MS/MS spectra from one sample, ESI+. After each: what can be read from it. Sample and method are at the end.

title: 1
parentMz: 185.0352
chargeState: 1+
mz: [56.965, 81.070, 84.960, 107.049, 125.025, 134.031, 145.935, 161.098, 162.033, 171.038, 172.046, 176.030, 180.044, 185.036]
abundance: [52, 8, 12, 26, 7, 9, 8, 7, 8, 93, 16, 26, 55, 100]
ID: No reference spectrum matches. Formula: undetermined. Fragments with one fitting formula: 107.049 C7H7O+, 81.070 C6H9+. Elutes at 3.4 min.

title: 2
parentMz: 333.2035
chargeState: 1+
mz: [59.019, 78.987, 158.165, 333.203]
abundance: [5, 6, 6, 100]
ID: Tentative composition C18H30NaO4+. This scan alone may not settle the call. Elutes at 3.6 min.

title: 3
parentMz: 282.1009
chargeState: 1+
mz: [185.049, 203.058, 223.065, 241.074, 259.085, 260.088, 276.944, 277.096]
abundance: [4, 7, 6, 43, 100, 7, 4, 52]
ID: Likely metal adduct ion. Elutes at 3.7 min.

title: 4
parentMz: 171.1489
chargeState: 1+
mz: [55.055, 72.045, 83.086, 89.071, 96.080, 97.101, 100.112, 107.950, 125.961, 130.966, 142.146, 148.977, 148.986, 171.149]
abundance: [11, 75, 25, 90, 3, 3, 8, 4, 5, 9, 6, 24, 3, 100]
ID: C9H19N2O+; most likely C9H18N2O as [M+H]+. No structure assigned. Elutes at 3.3 min.
Assigned peaks: 171.149 precursor; 100.112 C6H14N+ (C3H5NO lost); 89.071 C3H9N2O+ (C6H10 lost); 83.086 C6H11+ (C3H8N2O lost); 72.045 C3H6NO+ (C6H13N lost); 55.055 C4H7+ (C5H12N2O lost)
Candidates for C9H18N2O [M+H]+, with the chance of each: 3-Cyclohexyl-1,1-dimethylurea, CN(C)C(=O)NC1CCCCC1 0.27; other 0.73

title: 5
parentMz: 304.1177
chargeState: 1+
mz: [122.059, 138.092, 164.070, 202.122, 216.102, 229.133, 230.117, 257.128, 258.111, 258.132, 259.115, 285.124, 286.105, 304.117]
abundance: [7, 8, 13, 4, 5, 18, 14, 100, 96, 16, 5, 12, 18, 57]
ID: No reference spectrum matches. Formula: undetermined. Precursor loses CH2O2 to 258.111, C2H2O3 to 230.117. Fragments with one fitting formula: 138.092 C8H12NO+, 122.059 C7H8NO+. Elutes at 3.3 min.

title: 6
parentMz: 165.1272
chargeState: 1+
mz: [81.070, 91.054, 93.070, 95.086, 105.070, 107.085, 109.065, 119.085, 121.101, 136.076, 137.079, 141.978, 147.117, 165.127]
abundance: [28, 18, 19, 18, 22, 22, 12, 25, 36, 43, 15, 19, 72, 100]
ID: C11H17O+; most likely C11H16O as [M+H]+. No structure assigned. Class: Organooxygen compounds. Elutes at 3.3 min.
Assigned peaks: 165.127 precursor; 147.117 C11H15+ (H2O lost); 121.101 C9H13+ (C2H4O lost); 119.085 C9H11+ (C2H6O lost); 109.065 C7H9O+ (C4H8 lost); 107.085 C8H11+ (C3H6O lost); 105.070 C8H9+ (C3H8O lost); 95.086 C7H11+ (C4H6O lost); 93.070 C7H9+ (C4H8O lost); 91.054 C7H7+ (C4H10O lost); 81.070 C6H9+ (C5H8O lost)
Candidates for C11H16O [M+H]+, with the chance of each: bicyclo[5.3.1]undec-7-en-2-one, O=C1CCCCC2=CCCC1C2 0.10; other 0.90

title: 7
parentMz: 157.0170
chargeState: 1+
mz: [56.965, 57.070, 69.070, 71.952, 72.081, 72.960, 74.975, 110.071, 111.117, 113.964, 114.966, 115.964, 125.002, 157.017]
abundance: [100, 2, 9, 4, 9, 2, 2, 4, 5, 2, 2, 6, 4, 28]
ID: Likely inorganic or metal-containing ion. Elutes at 3.2 min.

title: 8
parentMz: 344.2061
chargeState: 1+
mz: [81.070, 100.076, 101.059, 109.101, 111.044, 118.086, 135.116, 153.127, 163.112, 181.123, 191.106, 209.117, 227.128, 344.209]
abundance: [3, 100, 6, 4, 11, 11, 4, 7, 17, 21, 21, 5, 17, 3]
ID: C17H30NO6+; most likely C17H29NO6 as [M+H]+. No structure assigned. Elutes at 3.4 min.
Assigned peaks: 344.209 precursor; 227.128 C12H19O4+ (C5H11NO2 lost); 209.117 C12H17O3+ (C5H13NO3 lost); 181.123 C11H17O2+ (C6H13NO4 lost); 163.112 C11H15O+ (C6H15NO5 lost); 153.127 C10H17O+ (C7H13NO5 lost); 118.086 C5H12NO2+; 111.044 C6H7O2+; 109.101 C8H13+; 101.059 C5H9O2+; 100.076 C5H10NO+

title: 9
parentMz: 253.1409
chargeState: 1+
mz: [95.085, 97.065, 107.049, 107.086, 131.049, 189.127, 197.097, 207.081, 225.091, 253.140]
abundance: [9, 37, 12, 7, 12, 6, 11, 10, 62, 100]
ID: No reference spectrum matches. Formula: undetermined. Fragments with one fitting formula: 97.065 C6H9O+, 95.085 C7H11+. Elutes at 3.3 min.

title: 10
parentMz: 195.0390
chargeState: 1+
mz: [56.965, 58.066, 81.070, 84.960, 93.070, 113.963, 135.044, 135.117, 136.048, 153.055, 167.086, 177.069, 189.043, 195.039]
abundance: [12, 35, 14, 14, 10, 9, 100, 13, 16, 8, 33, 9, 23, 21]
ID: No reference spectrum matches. Formula: undetermined. Elutes at 3.6 min.

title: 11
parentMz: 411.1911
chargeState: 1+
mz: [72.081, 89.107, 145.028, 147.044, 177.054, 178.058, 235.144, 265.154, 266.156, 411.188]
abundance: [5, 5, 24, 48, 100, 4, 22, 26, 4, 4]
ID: [M+H]+ of C23H26N2O5, probably COc1cc(C=CC(=O)NCCCCNC(=O)C=Cc2ccc(O)cc2)ccc1O. Elutes at 3.6 min.
Assigned peaks: 411.188 precursor; 265.154 C14H21N2O3+ (C9H6O2 lost); 235.144 C13H19N2O2+ (*NCCCCNC(=O)C=Cc1ccc(O)cc1); 177.054 C10H9O3+ feruloyl acylium; 147.044 C9H7O2+ coumaroyl acylium; 145.028 C9H5O2+; 89.107 C4H13N2+; 72.081 C4H10N+
Candidates for C23H26N2O5 [M+H]+, with the chance of each: COc1cc(C=CC(=O)NCCCCNC(=O)C=Cc2ccc(O)cc2)ccc1O 0.72; Coumaroyl feruloylputrescine, COc1cc(C=CC(=O)N(CCCCN)C(=O)C=Cc2ccc(O)cc2)ccc1O 0.04; other 0.24

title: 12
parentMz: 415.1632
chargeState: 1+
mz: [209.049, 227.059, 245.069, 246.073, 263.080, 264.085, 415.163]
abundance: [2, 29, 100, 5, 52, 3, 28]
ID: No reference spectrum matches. Formula: undetermined. Elutes at 3.2 min.

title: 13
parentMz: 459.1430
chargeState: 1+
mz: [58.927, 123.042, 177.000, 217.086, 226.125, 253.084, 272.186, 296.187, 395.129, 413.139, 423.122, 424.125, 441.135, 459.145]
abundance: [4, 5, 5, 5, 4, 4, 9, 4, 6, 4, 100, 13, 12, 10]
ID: Tentative composition C27H23O7+. Another ion of the same compound would help confirm this. Elutes at 3.6 min.
Assigned peaks: 459.145 precursor; 423.122 C27H19O5+ (2 H2O lost); 413.139 C26H21O5+ (CH2O2 lost); 217.086 C13H13O3+

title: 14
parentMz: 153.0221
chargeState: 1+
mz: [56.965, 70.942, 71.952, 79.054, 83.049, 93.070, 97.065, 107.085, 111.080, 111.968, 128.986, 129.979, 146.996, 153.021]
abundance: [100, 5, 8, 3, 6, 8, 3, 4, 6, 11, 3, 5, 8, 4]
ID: Likely inorganic or metal-containing ion. Elutes at 3.7 min.

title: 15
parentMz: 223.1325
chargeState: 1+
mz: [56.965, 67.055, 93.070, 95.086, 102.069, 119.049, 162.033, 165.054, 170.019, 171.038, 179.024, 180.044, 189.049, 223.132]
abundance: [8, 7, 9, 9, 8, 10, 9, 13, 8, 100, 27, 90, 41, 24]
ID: Composition C13H19O3+; not identified further. This scan alone may not settle the call. Some main peaks are unassigned, so the spectrum may be mixed. Elutes at 3.4 min.

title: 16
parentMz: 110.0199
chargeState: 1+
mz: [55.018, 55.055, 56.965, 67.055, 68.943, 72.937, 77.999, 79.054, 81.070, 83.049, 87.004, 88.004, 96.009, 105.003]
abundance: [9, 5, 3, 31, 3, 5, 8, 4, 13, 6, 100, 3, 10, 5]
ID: Likely magnesium adduct ion: MgC2H4N3O+. This scan alone may not settle the call. Elutes at 3.5 min.

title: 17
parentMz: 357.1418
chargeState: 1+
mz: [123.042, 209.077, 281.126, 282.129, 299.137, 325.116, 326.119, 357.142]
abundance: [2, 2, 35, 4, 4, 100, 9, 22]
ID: C17H22N2NaO5+; most likely C17H22N2O5 as [M+Na]+. No structure assigned. Class: Carboxylic acids and derivatives. Elutes at 3.6 min.
Assigned peaks: 357.142 precursor; 325.116 C16H18N2NaO4+ (CH4O lost); 281.126 C15H18N2NaO2+ (C2H4O3 lost)

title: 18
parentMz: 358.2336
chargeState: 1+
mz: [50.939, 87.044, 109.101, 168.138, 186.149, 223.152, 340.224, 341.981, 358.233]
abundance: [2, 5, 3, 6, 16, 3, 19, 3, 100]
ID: Tentative composition C17H32N3O5+. This scan alone may not settle the call. Elutes at 3.3 min.
Assigned peaks: 358.233 precursor; 186.149 C10H20NO2+ (C7H12N2O3 lost); 168.138 C10H18NO+ (C7H14N2O4 lost); 109.101 C8H13+; 87.044 C4H7O2+

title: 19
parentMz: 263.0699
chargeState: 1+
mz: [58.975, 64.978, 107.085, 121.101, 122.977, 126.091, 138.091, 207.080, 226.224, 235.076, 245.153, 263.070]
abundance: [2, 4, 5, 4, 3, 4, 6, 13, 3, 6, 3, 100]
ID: Composition C17H11O3+; not identified further. This scan alone may not settle the call. Elutes at 3.7 min.

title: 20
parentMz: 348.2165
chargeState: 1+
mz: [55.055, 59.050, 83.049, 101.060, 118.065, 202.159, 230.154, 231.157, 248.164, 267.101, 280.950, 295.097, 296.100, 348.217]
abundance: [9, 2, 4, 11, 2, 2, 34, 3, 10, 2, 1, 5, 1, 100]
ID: Tentative composition C20H30NO4+. Elutes at 3.5 min.
Assigned peaks: 348.217 precursor; 248.164 C15H22NO2+ (C5H8O2 lost); 230.154 C15H20NO+ (C5H10O3 lost); 202.159 C14H20N+ (C6H10O4 lost); 118.065 C8H8N+; 101.060 C5H9O2+; 83.049 C5H7O+; 59.050 C3H7O+; 55.055 C4H7+
Candidates for C20H30NO4 [M]+, with the chance of each: O=C(O)CCCCCCCC=Cc1cccc[n+]1CCCCC(=O)O (in silico) 0.13; O=C(O)CCCCCCCC=Cc1ccc[n+](CCCCC(=O)O)c1 (in silico) 0.04; other 0.83

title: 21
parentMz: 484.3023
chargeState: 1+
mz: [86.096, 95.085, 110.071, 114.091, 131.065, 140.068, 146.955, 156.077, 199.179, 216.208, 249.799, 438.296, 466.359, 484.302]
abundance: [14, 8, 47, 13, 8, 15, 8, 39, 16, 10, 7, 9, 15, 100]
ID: C24H42N3O7+; most likely C24H41N3O7 as [M+H]+. No structure assigned. This scan alone may not settle the call. Elutes at 3.6 min.
Assigned peaks: 484.302 precursor; 438.296 C23H40N3O5+ (CH2O2 lost); 216.208 C11H26N3O+; 156.077 C6H10N3O2+; 114.091 C6H12NO+; 110.071 C5H8N3+; 95.085 C7H11+; 86.096 C5H12N+

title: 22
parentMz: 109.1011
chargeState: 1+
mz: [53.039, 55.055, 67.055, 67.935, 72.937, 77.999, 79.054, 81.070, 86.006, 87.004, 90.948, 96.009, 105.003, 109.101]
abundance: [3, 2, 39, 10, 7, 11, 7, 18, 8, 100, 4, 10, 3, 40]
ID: Composition C8H13+; not identified further. This scan alone may not settle the call. Some main peaks are unassigned, so the spectrum may be mixed. Elutes at 3.5 min.

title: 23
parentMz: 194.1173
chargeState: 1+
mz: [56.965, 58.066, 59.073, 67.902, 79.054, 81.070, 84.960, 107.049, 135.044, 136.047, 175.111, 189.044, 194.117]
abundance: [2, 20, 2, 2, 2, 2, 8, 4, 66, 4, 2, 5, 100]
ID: Tentatively (4-carboxyphenyl)methyl-trimethylazanium, C[N+](C)(C)Cc1ccc(C(=O)O)cc1 (C11H16NO2, [M]+). Elutes at 3.6 min.
Assigned peaks: 194.117 precursor; 135.044 C8H7O2+ (C3H9N lost); 107.049 C7H7O+ (C4H9NO lost); 58.066 C3H8N+ (C8H8O2 lost)
Candidates for C11H16NO2 [M]+, with the chance of each: (4-carboxyphenyl)methyl-trimethylazanium, C[N+](C)(C)Cc1ccc(C(=O)O)cc1 0.56; (3-carboxyphenyl)methyl-trimethylazanium, C[N+](C)(C)Cc1cccc(C(=O)O)c1 0.06; other 0.38

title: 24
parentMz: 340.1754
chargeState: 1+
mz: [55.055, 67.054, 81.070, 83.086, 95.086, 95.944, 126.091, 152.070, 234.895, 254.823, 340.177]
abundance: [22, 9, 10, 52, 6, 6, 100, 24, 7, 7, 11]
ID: Tentative composition C17H26NO6+. Elutes at 3.7 min.
Assigned peaks: 340.177 precursor; 152.070 C8H10NO2+ (C9H16O4 lost); 126.091 C7H12NO+; 95.086 C7H11+; 83.086 C6H11+; 81.070 C6H9+; 67.054 C5H7+; 55.055 C4H7+

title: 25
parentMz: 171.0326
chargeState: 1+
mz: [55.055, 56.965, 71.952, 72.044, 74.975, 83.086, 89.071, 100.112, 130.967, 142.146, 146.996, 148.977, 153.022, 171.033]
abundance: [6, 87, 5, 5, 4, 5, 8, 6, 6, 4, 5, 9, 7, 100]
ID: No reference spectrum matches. Formula: undetermined. Fragments with one fitting formula: 55.055 C4H7+. Elutes at 3.7 min.

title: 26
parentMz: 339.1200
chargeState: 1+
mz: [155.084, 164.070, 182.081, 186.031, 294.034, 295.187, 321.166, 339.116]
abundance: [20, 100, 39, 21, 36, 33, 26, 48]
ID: Tentative composition C18H20NaO5+. This scan alone may not settle the call. Elutes at 3.4 min.

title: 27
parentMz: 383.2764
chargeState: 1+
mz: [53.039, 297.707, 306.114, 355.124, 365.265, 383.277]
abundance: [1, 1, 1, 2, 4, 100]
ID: Tentative composition C20H40NaO5+. Elutes at 3.6 min.
Assigned peaks: 383.277 precursor; 365.265 C20H38NaO4+ (H2O lost); 53.039 C4H5+

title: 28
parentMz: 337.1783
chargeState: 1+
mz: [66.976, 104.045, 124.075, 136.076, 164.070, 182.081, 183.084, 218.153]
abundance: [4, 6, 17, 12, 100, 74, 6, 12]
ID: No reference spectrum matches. Formula: undetermined. Fragments with one fitting formula: 136.076 C8H10NO+, 124.075 C7H10NO+. Elutes at 3.3 min.

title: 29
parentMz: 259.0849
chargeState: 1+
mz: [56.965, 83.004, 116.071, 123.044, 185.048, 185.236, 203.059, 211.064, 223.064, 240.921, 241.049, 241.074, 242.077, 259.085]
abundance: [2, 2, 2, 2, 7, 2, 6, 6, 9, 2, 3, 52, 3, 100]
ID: Likely metal adduct ion. Elutes at 3.7 min.

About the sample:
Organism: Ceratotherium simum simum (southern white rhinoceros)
Mass spectrometer: Q Exactive
Extract: methanol-water (1:1)
Sex: female
Method: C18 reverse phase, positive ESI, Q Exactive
Material: feces
Setting: zoo
Latitude and longitude as deposited: 32.88 N, 117.23 W
Health: healthy
Project: SD Zoo - Rhino fecal samples 2019
